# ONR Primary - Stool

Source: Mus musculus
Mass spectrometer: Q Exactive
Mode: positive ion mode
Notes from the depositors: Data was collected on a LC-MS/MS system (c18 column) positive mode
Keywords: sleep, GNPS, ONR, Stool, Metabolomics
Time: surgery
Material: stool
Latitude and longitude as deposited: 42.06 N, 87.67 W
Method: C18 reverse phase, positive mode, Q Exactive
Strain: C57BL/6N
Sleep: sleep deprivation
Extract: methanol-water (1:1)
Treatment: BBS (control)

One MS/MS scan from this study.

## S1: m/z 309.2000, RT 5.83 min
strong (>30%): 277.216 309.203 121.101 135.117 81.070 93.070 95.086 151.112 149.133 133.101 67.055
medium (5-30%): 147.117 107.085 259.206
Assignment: Low-mass fragments fit 151.112 C10H15O+, 149.133 C11H17+, 147.117 C11H15+, 135.117 C10H15+, 133.101 C10H13+, 121.101 C9H13+, 107.085 C8H11+, 95.086 C7H11+, 93.070 C7H9+, 81.070 C6H9+, 67.055 C5H7+.
